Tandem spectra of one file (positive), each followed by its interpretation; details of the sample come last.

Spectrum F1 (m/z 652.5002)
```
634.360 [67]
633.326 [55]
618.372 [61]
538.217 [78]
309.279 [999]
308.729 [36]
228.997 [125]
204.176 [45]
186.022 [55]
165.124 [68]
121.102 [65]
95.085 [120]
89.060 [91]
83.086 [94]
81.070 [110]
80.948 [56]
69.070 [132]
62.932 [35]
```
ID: Likely formula C34H66O10 ([M+NH4]+, ion C34H70NO10+). This scan alone may not settle the call. Energy setting: 50.
Fragment ions: 69.070 = C5H9+; 81.070 = C6H9+; 83.086 = C6H11+; 95.085 = C7H11+; 121.102 = C9H13+; 204.176 = C14H22N+; 309.279 = C20H37O2+
Chance of each structure for C34H66O10 [M+NH4]+: CCCCCCCCC=CCCCCCCCC(=O)OCCOCCOCCOCCOCCOCCOCCOCCO, p=0.42; not listed, p=0.58

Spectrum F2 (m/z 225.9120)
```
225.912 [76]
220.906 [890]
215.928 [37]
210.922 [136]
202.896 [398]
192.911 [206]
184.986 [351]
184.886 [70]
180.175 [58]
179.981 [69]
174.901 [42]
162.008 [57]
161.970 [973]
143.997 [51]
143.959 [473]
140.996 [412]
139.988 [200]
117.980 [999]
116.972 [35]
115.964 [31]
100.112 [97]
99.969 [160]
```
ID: Likely inorganic or metal-containing ion. Energy setting: 20.

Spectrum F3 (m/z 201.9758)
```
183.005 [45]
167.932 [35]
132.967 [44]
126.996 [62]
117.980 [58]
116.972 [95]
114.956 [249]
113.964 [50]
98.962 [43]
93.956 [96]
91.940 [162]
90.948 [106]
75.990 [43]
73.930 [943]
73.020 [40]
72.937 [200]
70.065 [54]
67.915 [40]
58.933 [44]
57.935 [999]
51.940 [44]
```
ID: Likely inorganic or metal-containing ion. Energy setting: 60.

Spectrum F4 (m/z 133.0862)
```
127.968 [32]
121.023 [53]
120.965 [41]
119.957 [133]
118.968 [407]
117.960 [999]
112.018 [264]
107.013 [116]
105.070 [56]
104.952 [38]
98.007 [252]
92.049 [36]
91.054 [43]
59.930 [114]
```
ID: Best ion formula, uncertain: C6H13O3+. Possibly formed in the source. Some main peaks are unassigned, so the spectrum may be mixed. Energy setting: 40.

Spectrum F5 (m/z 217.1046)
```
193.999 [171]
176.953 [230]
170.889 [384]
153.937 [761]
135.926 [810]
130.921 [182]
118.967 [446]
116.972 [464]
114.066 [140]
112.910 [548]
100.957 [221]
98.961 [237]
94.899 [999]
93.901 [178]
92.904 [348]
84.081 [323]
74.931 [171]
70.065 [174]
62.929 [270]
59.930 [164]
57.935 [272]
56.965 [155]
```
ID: Likely inorganic or metal-containing ion. This scan alone may not settle the call. Energy setting: 50.

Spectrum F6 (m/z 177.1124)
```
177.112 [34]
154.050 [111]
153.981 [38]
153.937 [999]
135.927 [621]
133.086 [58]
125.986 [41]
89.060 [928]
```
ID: The ion is C8H17O4+. Some main peaks are unassigned, so the spectrum may be mixed. Energy setting: 20.

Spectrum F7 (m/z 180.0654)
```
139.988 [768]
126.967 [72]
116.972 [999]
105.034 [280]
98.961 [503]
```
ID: The ion is C9H10NO3+. Some main peaks are unassigned, so the spectrum may be mixed. Energy setting: 20.

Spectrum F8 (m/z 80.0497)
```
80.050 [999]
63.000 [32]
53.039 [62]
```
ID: Best ion formula, uncertain: C5H6N+. Energy setting: 25.
Fragment ions: 53.039 = C4H5+ (loss of HCN); 80.050 = C5H6N+ (precursor)

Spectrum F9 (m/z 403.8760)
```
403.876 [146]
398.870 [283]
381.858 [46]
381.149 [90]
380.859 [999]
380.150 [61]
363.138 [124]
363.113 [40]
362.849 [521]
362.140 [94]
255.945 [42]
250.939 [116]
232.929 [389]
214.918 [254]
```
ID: Likely inorganic or metal-containing ion. Energy setting: 10.

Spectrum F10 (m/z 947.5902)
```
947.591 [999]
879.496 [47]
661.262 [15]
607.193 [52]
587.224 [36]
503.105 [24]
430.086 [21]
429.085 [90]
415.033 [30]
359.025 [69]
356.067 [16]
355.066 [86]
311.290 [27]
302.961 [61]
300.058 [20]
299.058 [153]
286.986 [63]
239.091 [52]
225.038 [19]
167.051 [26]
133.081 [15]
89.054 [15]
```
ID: Best ion formula, uncertain: C51H88NaO12S+. Energy setting: 20.

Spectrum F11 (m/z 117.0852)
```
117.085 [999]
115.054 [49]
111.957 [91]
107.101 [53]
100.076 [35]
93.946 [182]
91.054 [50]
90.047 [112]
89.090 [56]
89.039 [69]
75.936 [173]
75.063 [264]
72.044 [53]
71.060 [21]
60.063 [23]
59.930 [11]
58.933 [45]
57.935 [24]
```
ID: Precursor loses CO to 89.090. Energy setting: 40.

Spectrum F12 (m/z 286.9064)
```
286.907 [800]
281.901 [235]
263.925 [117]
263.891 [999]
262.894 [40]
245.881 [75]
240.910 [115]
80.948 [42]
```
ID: Likely inorganic or metal-containing ion. Energy setting: 10.

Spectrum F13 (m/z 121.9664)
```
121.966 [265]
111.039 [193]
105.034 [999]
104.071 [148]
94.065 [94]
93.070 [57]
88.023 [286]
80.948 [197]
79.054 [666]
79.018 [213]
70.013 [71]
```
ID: No annotation. Energy setting: 10.

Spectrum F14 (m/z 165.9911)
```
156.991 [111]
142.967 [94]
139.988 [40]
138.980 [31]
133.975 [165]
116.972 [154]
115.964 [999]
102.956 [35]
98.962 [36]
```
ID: Likely inorganic or metal-containing ion. Energy setting: 20.

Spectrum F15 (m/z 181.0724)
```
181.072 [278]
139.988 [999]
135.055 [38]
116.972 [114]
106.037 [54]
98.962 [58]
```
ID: The ion is C7H9N4O2+. This scan alone may not settle the call. Some main peaks are unassigned, so the spectrum may be mixed. Energy setting: 10.

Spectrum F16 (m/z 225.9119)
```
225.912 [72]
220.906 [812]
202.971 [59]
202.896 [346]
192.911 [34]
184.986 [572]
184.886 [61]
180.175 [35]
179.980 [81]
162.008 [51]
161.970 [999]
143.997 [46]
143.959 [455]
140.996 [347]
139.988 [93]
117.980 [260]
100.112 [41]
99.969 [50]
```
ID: Likely inorganic or metal-containing ion. Energy setting: 15.

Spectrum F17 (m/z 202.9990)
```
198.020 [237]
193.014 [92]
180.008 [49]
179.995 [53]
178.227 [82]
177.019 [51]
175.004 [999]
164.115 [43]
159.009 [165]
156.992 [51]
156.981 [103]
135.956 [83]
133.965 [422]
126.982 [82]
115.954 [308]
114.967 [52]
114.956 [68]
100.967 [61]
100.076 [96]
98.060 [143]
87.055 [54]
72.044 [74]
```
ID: Likely metal adduct ion. Energy setting: 30.

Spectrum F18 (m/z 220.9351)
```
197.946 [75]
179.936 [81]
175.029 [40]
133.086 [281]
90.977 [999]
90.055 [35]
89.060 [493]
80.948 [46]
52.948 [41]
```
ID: Likely inorganic or metal-containing ion. This scan alone may not settle the call. Energy setting: 15.

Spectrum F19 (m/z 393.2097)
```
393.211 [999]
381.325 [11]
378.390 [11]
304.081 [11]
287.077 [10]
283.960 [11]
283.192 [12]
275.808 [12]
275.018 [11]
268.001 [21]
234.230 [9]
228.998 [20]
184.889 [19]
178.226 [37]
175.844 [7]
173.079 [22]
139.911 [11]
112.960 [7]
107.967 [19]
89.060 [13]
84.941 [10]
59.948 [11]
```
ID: The ion is C16H34NaO9+. This ion alone may not settle the call. Energy setting: 15.

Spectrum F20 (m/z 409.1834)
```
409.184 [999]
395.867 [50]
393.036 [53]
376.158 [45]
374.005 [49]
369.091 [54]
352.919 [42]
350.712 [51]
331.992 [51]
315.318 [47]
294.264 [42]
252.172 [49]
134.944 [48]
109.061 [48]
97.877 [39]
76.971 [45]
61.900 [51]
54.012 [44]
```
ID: Best ion formula, uncertain: C16H34KO9+. This ion alone may not settle the call. Energy setting: 15.

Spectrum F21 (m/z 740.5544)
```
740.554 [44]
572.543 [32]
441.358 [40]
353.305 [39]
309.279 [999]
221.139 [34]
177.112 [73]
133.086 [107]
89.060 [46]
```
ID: Best ion formula, uncertain: C38H78NO12+. This scan alone may not settle the call. Energy setting: 15.
Fragment ions: 89.060 = C4H9O2+; 133.086 = C6H13O3+; 177.112 = C8H17O4+; 309.279 = C20H37O2+; 740.554 = C38H78NO12+ (precursor)
Chance of each structure for C38H74O12 [M+NH4]+: CCCCCCCCC=CCCCCCCCC(=O)OCCOCCOCCOCCOCCOCCOCCOCCOCCOCCO (in silico), p=0.12; not listed, p=0.88

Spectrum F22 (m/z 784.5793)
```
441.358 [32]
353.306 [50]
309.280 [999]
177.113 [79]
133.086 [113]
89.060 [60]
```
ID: Likely formula C40H78O13 ([M+NH4]+, ion C40H82NO13+). Energy setting: 15.
Fragment ions: 89.060 = C4H9O2+; 133.086 = C6H13O3+; 177.113 = C8H17O4+; 309.280 = C20H37O2+; 353.306 = C22H41O3+
Chance of each structure for C40H78O13 [M+NH4]+: CCCCCCCCC=CCCCCCCCC(=O)OCCOCCOCCOCCOCCOCCOCCOCCOCCOCCOCCO (in silico), p=0.18; not listed, p=0.82

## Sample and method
Study organism: Homo sapiens
Data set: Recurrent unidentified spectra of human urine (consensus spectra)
